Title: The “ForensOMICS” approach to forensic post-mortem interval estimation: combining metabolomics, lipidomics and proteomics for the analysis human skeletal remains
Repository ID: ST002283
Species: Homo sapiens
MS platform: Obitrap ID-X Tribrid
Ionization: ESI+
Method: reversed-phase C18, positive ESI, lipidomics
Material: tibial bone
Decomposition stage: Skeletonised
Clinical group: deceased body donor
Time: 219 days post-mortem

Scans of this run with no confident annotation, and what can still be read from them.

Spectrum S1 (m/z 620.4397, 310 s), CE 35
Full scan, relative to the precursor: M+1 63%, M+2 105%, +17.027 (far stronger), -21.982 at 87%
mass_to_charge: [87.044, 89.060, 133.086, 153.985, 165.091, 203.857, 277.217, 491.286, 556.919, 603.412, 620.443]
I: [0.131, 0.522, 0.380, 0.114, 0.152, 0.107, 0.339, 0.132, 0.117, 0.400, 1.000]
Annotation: Precursor loses NH3 to 603.412. Small ions: 89.060 C4H9O2+, 87.044 C4H7O2+. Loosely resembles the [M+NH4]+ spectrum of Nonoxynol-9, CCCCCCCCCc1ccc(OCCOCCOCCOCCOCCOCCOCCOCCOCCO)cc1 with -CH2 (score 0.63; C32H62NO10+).

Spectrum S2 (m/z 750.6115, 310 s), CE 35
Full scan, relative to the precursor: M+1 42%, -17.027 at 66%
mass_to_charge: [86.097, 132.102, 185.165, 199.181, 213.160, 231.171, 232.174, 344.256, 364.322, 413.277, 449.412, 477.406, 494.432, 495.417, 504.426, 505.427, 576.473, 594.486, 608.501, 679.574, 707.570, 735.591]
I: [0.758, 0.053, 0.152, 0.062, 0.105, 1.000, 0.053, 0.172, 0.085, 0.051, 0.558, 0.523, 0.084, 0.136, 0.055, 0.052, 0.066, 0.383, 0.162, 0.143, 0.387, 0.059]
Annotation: Small ions: 132.102 C6H14NO2+, 86.097 C5H12N+.

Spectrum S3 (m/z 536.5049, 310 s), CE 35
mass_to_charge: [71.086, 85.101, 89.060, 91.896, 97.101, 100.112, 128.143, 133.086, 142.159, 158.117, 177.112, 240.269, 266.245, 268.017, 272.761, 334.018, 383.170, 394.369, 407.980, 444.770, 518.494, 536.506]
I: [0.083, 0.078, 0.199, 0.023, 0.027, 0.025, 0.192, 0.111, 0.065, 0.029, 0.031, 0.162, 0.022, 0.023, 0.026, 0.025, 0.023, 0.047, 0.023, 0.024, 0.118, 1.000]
ann: ["C5H11+", "C6H13+", null, null, "C7H13+", "C6H14N+", "C8H18N+", null, "C9H20N+", "C8H16NO2+", null, "C16H34N+", null, null, null, null, null, "C25H48NO2+ (C9H18O lost)", null, null, "C34H64NO2+ (H2O lost)", "C34H66NO3+ precursor"]
Annotation: Ion formula probably C34H66NO3+. This spectrum alone may not be enough to confirm it. (p = 0.73) The spectrum may be mixed.

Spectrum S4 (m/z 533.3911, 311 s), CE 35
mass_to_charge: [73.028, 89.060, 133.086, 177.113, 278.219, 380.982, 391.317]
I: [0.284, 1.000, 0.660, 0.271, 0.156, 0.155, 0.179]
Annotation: Small ions: 89.060 C4H9O2+, 73.028 C3H5O2+.

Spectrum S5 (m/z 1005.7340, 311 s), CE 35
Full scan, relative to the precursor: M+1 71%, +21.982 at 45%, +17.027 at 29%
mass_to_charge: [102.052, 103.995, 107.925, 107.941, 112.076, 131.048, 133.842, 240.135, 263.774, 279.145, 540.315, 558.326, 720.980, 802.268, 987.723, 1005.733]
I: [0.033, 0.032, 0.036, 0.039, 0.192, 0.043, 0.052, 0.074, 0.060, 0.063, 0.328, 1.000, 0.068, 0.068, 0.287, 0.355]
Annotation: Precursor loses H2O to 987.723. Small ions: 112.076 C6H10NO+.

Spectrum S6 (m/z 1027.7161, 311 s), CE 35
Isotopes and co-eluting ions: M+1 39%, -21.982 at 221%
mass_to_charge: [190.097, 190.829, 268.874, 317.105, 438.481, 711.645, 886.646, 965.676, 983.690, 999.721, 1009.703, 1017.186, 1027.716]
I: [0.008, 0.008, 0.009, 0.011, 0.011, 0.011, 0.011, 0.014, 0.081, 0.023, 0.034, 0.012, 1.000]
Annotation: Precursor loses H2O to 1009.703, CO to 999.721.

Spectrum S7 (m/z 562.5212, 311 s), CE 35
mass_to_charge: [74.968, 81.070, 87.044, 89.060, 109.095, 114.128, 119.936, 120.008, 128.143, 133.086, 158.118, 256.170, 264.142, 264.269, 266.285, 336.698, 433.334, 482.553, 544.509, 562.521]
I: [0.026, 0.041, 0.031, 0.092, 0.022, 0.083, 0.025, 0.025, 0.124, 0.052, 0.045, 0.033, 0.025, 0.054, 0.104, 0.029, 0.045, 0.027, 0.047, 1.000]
ann: [null, "C6H9+", "C4H7O2+", null, null, "C7H16N+", null, null, "C8H18N+", null, "C8H16NO2+", null, null, "C18H34N+", "C18H36N+", null, null, null, "C36H66NO2+ (H2O lost)", "C36H68NO3+ precursor"]
Annotation: Ion formula probably C36H68NO3+. (p = 0.74) The spectrum may be mixed.

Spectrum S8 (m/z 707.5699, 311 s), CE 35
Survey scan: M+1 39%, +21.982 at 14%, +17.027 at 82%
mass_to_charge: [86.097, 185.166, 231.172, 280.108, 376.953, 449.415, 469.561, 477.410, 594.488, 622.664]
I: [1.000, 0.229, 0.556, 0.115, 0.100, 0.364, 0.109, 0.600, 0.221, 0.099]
ann: ["C5H12N+", "C10H21N2O+", "C14H21N3+•", "C16H14N3O2+", null, null, null, null, "C39H64NO3+ (CH11N3O3 lost)", null]
Annotation: Ion formula probably C40H75N4O6+. This ion alone may not settle the call. (p = 0.78)

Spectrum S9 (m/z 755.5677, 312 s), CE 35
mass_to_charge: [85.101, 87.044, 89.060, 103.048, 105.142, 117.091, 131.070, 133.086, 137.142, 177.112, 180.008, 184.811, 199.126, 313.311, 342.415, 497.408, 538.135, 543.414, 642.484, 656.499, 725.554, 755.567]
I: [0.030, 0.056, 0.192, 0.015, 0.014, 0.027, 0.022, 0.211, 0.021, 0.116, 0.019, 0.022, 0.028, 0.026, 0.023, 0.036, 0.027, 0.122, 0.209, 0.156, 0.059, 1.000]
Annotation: Small ions: 131.070 C6H11O3+, 117.091 C6H13O2+, 89.060 C4H9O2+, 87.044 C4H7O2+, 85.101 C6H13+. The spectrum may be mixed.

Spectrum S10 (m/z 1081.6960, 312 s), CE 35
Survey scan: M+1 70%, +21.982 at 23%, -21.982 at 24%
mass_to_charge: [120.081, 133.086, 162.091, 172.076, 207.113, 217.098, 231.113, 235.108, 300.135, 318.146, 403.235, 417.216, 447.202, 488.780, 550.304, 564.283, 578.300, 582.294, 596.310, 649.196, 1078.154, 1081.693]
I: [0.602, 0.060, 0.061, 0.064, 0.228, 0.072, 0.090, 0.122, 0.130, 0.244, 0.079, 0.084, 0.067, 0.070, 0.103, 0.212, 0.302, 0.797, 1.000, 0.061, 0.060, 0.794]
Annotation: Small ions: 120.081 C8H10N+.

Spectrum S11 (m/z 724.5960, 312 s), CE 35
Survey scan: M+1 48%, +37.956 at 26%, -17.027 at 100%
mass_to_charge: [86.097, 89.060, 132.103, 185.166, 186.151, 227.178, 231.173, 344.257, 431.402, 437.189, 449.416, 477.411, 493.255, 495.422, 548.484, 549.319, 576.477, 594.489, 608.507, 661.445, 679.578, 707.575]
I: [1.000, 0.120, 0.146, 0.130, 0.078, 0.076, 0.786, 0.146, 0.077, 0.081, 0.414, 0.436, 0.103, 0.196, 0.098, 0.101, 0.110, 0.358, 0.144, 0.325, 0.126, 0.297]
ann: ["C5H12N+", null, "C6H14NO2+", null, null, null, "C14H21N3+•", null, null, null, null, null, null, null, "C38H62NO+ (C2H16N4O5 lost)", null, null, null, null, null, null, null]
Annotation: Likely formula C40H74N4O6 ([M+NH4]+, ion C40H78N5O6+). (p = 0.78).
Structure candidates for C40H74N4O6 [M+NH4]+, most likely first: CC(C)CCCCCCCCCCCC1CC(=O)NC(CC(C)C)C(=O)NC(CC(C)C)C(=O)NC(CC(C)C)C(=O)NC(C(C)C)C(=O)O1 (in silico), p=7% | CCCCCCCCCCCCCCC1CC(=O)NC(CC(C)C)C(=O)NC(CC(C)C)C(=O)NC(CC(C)C)C(=O)NC(C(C)C)C(=O)O1 (in silico), p=3% | not listed, p=90%

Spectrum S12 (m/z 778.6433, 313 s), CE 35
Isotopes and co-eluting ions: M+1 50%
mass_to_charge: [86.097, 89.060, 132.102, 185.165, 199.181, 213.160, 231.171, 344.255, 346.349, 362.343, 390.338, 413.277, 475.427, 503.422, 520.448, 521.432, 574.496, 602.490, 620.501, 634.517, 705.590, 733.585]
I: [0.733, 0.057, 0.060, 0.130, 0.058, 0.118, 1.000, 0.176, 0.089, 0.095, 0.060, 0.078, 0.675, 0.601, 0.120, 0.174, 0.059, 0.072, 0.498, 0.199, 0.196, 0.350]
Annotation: Precursor loses C2H7N to 733.585. Small ions: 132.102 C6H14NO2+, 89.060 C4H9O2+, 86.097 C5H12N+.

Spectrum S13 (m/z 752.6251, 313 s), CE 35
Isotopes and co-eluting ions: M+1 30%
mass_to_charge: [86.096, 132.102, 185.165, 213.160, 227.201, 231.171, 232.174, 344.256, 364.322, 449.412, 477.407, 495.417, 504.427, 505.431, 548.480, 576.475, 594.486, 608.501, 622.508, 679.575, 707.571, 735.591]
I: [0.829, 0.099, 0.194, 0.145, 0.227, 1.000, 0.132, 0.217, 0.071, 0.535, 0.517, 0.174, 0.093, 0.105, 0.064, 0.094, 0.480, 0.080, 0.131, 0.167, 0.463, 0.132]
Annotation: Small ions: 132.102 C6H14NO2+, 86.096 C5H12N+.

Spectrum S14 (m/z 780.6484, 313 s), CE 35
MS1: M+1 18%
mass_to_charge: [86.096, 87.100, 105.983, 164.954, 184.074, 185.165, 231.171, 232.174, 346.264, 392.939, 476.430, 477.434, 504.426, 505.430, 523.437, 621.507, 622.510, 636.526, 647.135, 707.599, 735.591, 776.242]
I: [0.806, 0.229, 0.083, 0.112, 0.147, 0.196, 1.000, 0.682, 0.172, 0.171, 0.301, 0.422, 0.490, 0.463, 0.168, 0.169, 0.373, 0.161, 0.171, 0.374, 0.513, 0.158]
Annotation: Precursor loses C2H7N to 735.591. Small ions: 86.096 C5H12N+.

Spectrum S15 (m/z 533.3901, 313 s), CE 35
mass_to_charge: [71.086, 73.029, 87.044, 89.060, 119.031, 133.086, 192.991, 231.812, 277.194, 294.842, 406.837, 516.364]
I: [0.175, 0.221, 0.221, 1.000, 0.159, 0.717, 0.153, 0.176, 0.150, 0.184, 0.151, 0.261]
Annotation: Small ions: 89.060 C4H9O2+, 87.044 C4H7O2+, 73.029 C3H5O2+, 71.086 C5H11+. The spectrum may be mixed.

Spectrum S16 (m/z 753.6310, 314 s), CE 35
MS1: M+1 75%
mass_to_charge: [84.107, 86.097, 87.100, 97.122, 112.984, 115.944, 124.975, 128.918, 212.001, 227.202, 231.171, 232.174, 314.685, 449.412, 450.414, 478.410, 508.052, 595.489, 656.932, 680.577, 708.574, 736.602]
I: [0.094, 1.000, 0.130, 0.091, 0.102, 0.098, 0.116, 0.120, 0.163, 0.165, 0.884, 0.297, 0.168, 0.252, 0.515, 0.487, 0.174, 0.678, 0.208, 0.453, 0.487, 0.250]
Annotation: Precursor loses NH3 to 736.602, C2H7N to 708.574. Small ions: 86.097 C5H12N+. Formula candidates: C43H85N4O4S+ (63% of fragment height).

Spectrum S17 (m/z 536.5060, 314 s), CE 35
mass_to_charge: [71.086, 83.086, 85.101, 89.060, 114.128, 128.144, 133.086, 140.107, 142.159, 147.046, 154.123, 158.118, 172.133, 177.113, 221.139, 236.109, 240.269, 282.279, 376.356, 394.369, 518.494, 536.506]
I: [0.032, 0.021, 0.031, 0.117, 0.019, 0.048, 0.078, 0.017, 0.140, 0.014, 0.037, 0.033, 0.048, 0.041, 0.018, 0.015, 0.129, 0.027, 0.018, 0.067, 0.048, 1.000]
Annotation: Precursor loses H2O to 518.494. Small ions: 172.133 C9H18NO2+, 158.118 C8H16NO2+, 154.123 C9H16NO+, 142.159 C9H20N+, 140.107 C8H14NO+, 128.144 C8H18N+, 114.128 C7H16N+, 89.060 C4H9O2+, 85.101 C6H13+, 83.086 C6H11+, 71.086 C5H11+. The spectrum may be mixed.

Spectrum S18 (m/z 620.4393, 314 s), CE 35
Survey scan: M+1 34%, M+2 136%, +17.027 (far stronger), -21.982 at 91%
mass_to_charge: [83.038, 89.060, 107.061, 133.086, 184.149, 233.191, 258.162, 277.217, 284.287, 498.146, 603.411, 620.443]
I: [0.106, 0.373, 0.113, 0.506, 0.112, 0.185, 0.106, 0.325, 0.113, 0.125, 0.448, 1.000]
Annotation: Precursor loses NH3 to 603.411. Small ions: 89.060 C4H9O2+.

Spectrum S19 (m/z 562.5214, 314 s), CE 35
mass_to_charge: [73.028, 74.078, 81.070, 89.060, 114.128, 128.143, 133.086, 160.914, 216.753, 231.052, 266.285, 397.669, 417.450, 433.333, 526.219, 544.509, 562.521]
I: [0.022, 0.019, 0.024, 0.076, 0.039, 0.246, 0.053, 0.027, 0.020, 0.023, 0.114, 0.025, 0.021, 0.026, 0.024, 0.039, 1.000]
ann: ["C3H5O2+", null, "C6H9+", null, "C7H16N+", "C8H18N+", null, null, null, null, "C18H36N+", null, null, null, null, "C36H66NO2+ (H2O lost)", "C36H68NO3+ precursor"]
Annotation: Ion formula probably C36H68NO3+. (p = 0.55) The spectrum may be mixed.

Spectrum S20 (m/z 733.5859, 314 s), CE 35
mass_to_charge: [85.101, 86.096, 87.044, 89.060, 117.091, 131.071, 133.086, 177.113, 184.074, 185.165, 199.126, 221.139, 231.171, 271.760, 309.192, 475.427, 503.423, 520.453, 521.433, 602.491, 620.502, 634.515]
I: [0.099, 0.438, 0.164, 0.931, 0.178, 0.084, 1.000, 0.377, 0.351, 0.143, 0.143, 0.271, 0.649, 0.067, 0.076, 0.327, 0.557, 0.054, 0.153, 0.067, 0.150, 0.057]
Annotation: Small ions: 131.071 C6H11O3+, 117.091 C6H13O2+, 89.060 C4H9O2+, 87.044 C4H7O2+, 86.096 C5H12N+, 85.101 C6H13+. The spectrum may be mixed.

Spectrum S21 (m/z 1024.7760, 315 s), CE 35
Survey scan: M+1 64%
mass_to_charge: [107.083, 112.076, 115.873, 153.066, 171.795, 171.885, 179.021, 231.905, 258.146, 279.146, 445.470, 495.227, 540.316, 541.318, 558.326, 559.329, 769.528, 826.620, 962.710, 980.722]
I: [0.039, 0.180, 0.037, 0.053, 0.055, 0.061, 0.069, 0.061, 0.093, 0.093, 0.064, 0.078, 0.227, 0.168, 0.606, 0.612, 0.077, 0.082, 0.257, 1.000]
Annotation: Small ions: 153.066 C7H9N2O2+, 112.076 C6H10NO+.

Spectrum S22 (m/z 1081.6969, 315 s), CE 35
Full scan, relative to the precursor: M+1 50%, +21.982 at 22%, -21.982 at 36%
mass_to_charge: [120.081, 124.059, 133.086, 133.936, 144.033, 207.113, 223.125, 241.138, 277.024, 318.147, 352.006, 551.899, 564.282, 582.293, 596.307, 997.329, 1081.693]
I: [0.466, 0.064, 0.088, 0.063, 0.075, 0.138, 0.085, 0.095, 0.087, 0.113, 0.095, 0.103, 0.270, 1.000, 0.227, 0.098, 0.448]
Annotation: Small ions: 120.081 C8H10N+.
